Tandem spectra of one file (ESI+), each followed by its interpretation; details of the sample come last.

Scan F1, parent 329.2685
81.070:11[C6H9+] 95.090:11 96.085:9 97.062:6 118.085:9 121.101:7[C9H13+] 135.117:13[C10H15+ (C9H22O4 lost)] 149.127:10 167.143:8[C11H19O+ (C8H18O3 lost)] 219.209:37[C16H27+ (C3H10O4 lost)] 220.214:7 237.222:100[C16H29O+ (C3H8O3 lost)] 238.229:16 255.231:31[C16H31O2+ (C3H6O2 lost)] 256.234:8 307.204:7 311.258:61[C19H35O3+ (H2O lost)] 329.272:22[precursor]
Assignment: Ion C19H37O4+, likely [M+H]+ of C19H36O4; structure open. Confidence 0.90. RT = 6.8 min

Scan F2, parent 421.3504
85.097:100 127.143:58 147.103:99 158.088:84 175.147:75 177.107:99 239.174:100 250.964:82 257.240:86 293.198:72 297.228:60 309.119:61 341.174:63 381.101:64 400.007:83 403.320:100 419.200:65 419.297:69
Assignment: Composition C23H49O6+; not identified further. This scan alone may not settle the call. Much of the strong signal is not assigned to this ion. RT = 7.0 min

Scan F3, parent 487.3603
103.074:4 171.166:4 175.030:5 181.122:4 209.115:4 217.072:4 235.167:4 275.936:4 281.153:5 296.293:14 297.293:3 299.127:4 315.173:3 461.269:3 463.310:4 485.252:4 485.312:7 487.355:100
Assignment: Tentative composition C25H52NaO7+. This ion alone may not settle the call. RT = 7.0 min

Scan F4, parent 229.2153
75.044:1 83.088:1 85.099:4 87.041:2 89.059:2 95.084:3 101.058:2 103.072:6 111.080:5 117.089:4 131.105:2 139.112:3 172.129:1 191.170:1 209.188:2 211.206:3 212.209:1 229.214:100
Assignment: Composition C14H29O2+; not identified further. RT = 7.0 min

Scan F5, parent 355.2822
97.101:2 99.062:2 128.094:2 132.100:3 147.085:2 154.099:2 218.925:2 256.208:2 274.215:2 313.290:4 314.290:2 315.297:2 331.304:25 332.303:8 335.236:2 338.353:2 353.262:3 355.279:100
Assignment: Tentative composition C21H39O4+. This scan alone may not settle the call. RT = 7.1 min

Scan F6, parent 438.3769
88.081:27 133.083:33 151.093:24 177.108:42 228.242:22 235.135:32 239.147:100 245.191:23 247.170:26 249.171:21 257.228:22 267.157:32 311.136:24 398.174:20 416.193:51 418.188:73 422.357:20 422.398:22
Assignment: Tentative composition C23H52NO6+. This scan alone may not settle the call. Much of the strong signal is not assigned to this ion. RT = 7.0 min

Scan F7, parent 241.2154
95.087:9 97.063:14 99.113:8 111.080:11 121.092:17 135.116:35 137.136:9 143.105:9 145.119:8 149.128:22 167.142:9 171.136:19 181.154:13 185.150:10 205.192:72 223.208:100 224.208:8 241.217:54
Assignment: Ion C15H29O2+, likely [M+H]+ of C15H28O2; structure open. RT = 6.9 min

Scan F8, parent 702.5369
89.058:8[C4H9O2+] 101.062:2 133.084:29[C6H13O3+] 147.061:2 147.102:3[C7H15O3+] 177.111:8[C8H17O4+] 237.184:2[C15H25O2+] 265.167:5 351.256:2 503.301:15[C22H47O12+ (C13H29N lost)] 504.314:6 525.313:2 547.815:2 619.432:3 620.430:2 685.497:4 700.479:3 702.538:100[precursor]
Assignment: Tentative composition C35H76NO12+. Confidence 0.58. RT = 6.9 min.
Candidates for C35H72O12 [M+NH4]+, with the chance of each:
CCCCCCCCCCCCCOCCOCCOCCOCCOCCOCCOCCOCCOCCOCCOCCO (0.14)
something else (0.86)

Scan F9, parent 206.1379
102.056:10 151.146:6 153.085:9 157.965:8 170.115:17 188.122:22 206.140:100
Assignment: Composition C9H20NO4+; not identified further. This scan alone may not settle the call. RT = 7.1 min

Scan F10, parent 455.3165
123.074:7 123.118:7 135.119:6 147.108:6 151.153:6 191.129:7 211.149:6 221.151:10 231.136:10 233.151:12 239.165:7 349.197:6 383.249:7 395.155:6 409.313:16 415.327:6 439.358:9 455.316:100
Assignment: Tentative composition C29H43O4+. RT = 6.9 min

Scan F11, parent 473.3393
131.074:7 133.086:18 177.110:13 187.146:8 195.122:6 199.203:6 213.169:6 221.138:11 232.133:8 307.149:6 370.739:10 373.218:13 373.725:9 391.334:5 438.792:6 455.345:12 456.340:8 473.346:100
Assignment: Tentative composition C24H50NaO7+. This ion alone may not settle the call. RT = 6.8 min

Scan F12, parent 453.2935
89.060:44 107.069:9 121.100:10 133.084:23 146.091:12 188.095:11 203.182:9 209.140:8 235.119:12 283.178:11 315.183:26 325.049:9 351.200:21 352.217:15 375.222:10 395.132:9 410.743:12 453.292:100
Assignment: Low-mass fragments fit 107.069 C4H11O3+, 89.060 C4H9O2+. RT = 6.8 min

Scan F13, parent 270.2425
82.947:3 89.058:5 97.062:4 99.119:3 103.075:7[C5H11O2+ (C11H21N lost)] 109.097:7 117.089:4 123.117:7[C9H15+ (C7H17NO2 lost)] 145.102:4 153.125:3 191.181:6[C14H23+ (C2H9NO2 lost)] 193.193:3 211.204:77[C14H27O+ (C2H5NO lost)] 212.207:10 229.214:100[C14H29O2+ (C2H3N lost)] 230.218:23 247.222:14 270.241:23[precursor]
Assignment: Tentative composition C16H32NO2+. Confidence 0.84. RT = 7.0 min

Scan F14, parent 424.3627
89.061:14 115.118:6 117.090:9[C6H13O2+] 133.083:26 171.084:6 175.150:5[C13H19+] 177.113:6 239.147:10[C10H23O6+ (C12H27N lost)] 257.247:7 267.210:5 272.269:7 297.239:8 298.239:6 363.313:9[C20H43O5+ (C2H7NO lost)] 381.306:5 407.336:100[C22H47O6+ (NH3 lost)] 408.341:29 424.359:13[precursor]
Assignment: [M+NH4]+ of C22H46O6; probably Laureth-5, CCCCCCCCCCCCOCCOCCOCCOCCOCCO or a near isomer. Confidence 0.83. RT = 6.7 min.
Candidates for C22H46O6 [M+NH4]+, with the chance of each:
Laureth-5, CCCCCCCCCCCCOCCOCCOCCOCCOCCO (0.83)
something else (0.17)

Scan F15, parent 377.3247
133.086:27 177.108:10 178.116:7 187.104:2 195.120:100[C8H19O5+ (C13H26 lost)] 196.137:2 233.103:8 301.226:7 319.248:3 330.283:8 357.343:6
Assignment: Tentative composition C21H45O5+. This scan alone may not settle the call. Confidence 0.73. RT = 7.0 min.
Candidates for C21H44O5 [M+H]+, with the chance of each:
2-[2-[2-(2-tridecoxyethoxy)ethoxy]ethoxy]ethanol, CCCCCCCCCCCCCOCCOCCOCCOCCO (0.29)
something else (0.71)

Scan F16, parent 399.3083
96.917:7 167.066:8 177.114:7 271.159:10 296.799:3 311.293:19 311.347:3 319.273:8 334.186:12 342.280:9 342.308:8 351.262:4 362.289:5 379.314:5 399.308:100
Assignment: Tentative composition C23H43O5+. This ion alone may not settle the call. RT = 7.0 min

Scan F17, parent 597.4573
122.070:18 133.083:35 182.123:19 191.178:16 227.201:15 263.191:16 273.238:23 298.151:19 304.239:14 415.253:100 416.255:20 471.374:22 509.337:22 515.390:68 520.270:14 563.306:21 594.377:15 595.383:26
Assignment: Tentative composition C31H65O10+. This scan alone may not settle the call. Much of the strong signal is not assigned to this ion. RT = 6.9 min

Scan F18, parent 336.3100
83.008:5 89.056:13 89.085:5 107.069:4[C4H11O3+] 113.130:5 117.996:3 133.085:10 134.079:5 151.096:48[C6H15O4+ (C12H27N lost)] 152.099:6 213.221:5 257.246:13[C16H33O2+ (C2H9NO2 lost)] 271.209:3 275.257:7[C16H35O3+ (C2H7NO lost)] 319.173:4 319.284:100[C18H39O4+ (NH3 lost)] 320.285:23 334.334:4
Assignment: [M+NH4]+ of C18H38O4; probably Triethylene Glycol Monododecyl Ether, CCCCCCCCCCCCOCCOCCOCCO or a near isomer. Confidence 0.79. RT = 6.7 min.
Candidates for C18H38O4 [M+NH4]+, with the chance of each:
Triethylene Glycol Monododecyl Ether, CCCCCCCCCCCCOCCOCCOCCO (0.79)
something else (0.21)

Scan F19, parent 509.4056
89.059:21 133.084:41 152.083:3 177.110:11 213.160:3 228.125:6 239.148:5[C10H23O6+] 240.149:3 255.110:3 283.175:10[C12H27O7+] 319.208:3 327.202:100[C14H31O8+ (C13H26 lost)] 328.202:15 329.212:4 427.341:7[C25H47O5+ (C2H10O3 lost)] 429.314:4 507.317:4 509.412:4
Assignment: Ion C27H57O8+, likely [M+H]+ of C27H56O8; structure open. Confidence 0.82. RT = 6.9 min.
Candidates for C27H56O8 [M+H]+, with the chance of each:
CCCCC(CCCC)(CCCC)OCCOCCOCCOCCOCCOCCOCCO (0.10)
CCCCCCCCCCCC(C)OCCOCCOCCOCCOCCOCCOCCO (in silico) (0.08)
CCCCCCCC(CCCCC)OCCOCCOCCOCCOCCOCCOCCO (0.06)
something else (0.76)

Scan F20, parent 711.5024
89.058:10 169.922:11 189.147:14[C10H21O3+] 229.213:15[C14H29O2+] 254.167:11 315.178:9 355.220:9 367.246:100 368.245:41 369.253:11 370.748:9 396.273:9 608.875:10 635.384:9 666.365:9 708.469:20 708.969:31 709.413:18
Assignment: Tentative composition C38H72NaO10+. RT = 7.1 min

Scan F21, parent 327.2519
109.095:2 127.110:32[C8H15O+] 127.147:2[C9H19+] 136.120:2 163.150:2 190.984:2 198.194:2 201.156:3 307.220:1 325.219:2 327.250:100[precursor]
Assignment: Composition C19H35O4+; not identified further. This scan alone may not settle the call. Confidence 0.97. RT = 7.0 min

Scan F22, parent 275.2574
83.086:4 85.098:11 86.104:4 89.059:34 89.092:3 91.075:5[C4H11O2+ (C12H24O lost)] 107.070:100[C4H11O3+ (C12H24 lost)] 108.074:5 123.118:4[C9H15+ (C7H20O3 lost)] 125.082:4 148.084:3 169.199:11 170.202:3 183.164:3 213.219:6[C14H29O+ (C2H6O2 lost)] 231.248:3 259.236:3 275.261:27
Assignment: [M+H]+ of C16H34O3; probably 2-(2-dodecoxyethoxy)ethanol, CCCCCCCCCCCCOCCOCCO or a near isomer. Confidence 0.72. RT = 6.7 min.
Candidates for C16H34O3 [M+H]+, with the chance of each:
2-(2-dodecoxyethoxy)ethanol, CCCCCCCCCCCCOCCOCCO (0.72)
something else (0.28)

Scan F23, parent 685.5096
103.065:5 117.059:6 133.065:9[C9H9O+] 133.085:15[C6H13O3+] 159.141:7 177.111:22[C8H17O4+] 221.137:7[C10H21O5+] 229.213:9 255.228:6 263.183:12[C13H27O5+] 325.121:5 459.284:5[C20H43O11+] 503.304:100[C22H47O12+ (C13H26 lost)] 504.310:22 505.256:5 589.425:8[C32H61O9+ (C3H12O3 lost)] 603.445:6[C33H63O9+ (C2H10O3 lost)] 683.432:8
Assignment: Tentative composition C35H73O12+. This ion alone may not settle the call. Confidence 0.80. RT = 6.9 min

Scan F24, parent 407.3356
86.102:7 89.058:25 101.057:8 133.086:45 151.146:9 169.193:5[C12H25+] 177.111:40 181.064:8 184.068:7 195.120:8[C8H19O5+] 221.132:12 227.198:7 239.147:33[C10H23O6+ (C12H24 lost)] 240.148:16 257.251:10 341.269:15[C20H37O4+ (C2H10O2 lost)] 363.309:33[C20H43O5+ (C2H4O lost)] 407.335:100[precursor]
Assignment: [M+H]+ of C22H46O6; a weak lead is Laureth-5, CCCCCCCCCCCCOCCOCCOCCOCCOCCO or something close to it. Likely class: Organooxygen compounds. Confidence 0.58. RT = 6.7 min.
Candidates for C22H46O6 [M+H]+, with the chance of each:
Laureth-5, CCCCCCCCCCCCOCCOCCOCCOCCOCCO (0.31)
CCCCCCCCCC(C)COCCOCCOCCOCCOCCO (0.05)
CCCCCCCCC(C)CCOCCOCCOCCOCCOCCO (0.05)
CCCCCC(C)CCCCCOCCOCCOCCOCCOCCO (0.04)
CCCCCCCC(C)CCCOCCOCCOCCOCCOCCO (0.03)
something else (0.52)

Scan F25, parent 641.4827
115.072:10 130.094:12 133.086:19[C6H13O3+] 134.092:9 156.991:10 177.114:17[C8H17O4+] 221.136:11[C10H21O5+] 265.167:21[C12H25O6+] 293.062:13 309.191:12[C14H29O7+] 459.282:100[C20H43O11+ (C13H26 lost)] 460.282:8 515.414:11 559.407:22 560.427:14 638.397:10 639.380:11 641.478:9[precursor]
Assignment: Ion C33H69O11+, likely [M+H]+ of C33H68O11; structure open. This scan alone may not settle the call. Confidence 0.87. RT = 6.9 min.
Candidates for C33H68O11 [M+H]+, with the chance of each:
CCCCCCCCCCCC(C)OCCOCCOCCOCCOCCOCCOCCOCCOCCOCCO (0.19)
C13-Alcohol-10-ethoxylate, CCCCCCCCCCCCCOCCOCCOCCOCCOCCOCCOCCOCCOCCOCCO (0.04)
something else (0.77)

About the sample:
Species: Homo sapiens
Instrument: maXis
Preparation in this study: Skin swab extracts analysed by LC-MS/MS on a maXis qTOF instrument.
Material: skin swab extract
Dataset: skin swabs
Tags: skin swabs, lesions
